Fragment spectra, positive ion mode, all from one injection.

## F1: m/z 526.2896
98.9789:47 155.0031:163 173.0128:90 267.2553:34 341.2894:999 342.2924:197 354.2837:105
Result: Tentatively the lipid LPE 22:6 (C27H44NO7P, [M+H]+). A better scan would help confirm this. RT 6.5 min.

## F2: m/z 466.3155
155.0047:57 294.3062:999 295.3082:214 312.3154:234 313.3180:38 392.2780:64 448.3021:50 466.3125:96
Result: Best ion formula, uncertain: C26H44NO6+. May be an in-source fragment. Much of the strong signal is not assigned to this ion. RT 7.0 min.

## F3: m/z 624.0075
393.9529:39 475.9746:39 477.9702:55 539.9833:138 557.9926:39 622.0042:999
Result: Likely inorganic or metal-containing ion. RT 7.8 min.

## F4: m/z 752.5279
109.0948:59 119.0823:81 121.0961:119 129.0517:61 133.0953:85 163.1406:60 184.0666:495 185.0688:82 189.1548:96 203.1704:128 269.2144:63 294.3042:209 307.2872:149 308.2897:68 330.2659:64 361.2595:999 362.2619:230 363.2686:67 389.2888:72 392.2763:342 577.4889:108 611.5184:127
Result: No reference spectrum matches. No formula scored well. By mass alone: 121.0961 C4H13N2O2+. RT 7.7 min.

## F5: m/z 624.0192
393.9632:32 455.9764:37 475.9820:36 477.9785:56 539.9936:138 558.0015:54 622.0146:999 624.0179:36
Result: Likely inorganic or metal-containing ion. RT 7.8 min.

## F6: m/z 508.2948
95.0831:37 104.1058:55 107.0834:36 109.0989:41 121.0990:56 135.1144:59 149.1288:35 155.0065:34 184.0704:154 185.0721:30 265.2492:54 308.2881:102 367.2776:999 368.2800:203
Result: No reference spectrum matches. No formula scored well. Precursor loses C2H8NO4P to 367.2776. By mass alone: 104.1058 C5H14NO+. RT 6.5 min.

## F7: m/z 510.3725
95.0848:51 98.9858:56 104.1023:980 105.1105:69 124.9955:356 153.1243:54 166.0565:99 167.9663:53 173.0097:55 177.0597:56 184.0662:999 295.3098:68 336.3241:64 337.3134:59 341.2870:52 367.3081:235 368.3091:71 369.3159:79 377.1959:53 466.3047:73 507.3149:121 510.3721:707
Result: Best ion formula, uncertain: C26H57NO4PS+. RT 7.1 min.

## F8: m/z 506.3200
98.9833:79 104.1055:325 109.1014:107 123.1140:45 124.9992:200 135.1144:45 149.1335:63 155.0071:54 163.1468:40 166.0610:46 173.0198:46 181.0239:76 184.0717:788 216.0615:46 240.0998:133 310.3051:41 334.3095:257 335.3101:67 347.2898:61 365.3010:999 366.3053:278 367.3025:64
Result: Ion formula C25H49NO7P+; adduct and structure open. RT 6.4 min.

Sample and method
Organism: Homo sapiens
Instrument: maXis
Method: organic extract, maXis
Material: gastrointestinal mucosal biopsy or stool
Project: Human dataset
Keywords: Human, Gastrointestinal tract
MassIVE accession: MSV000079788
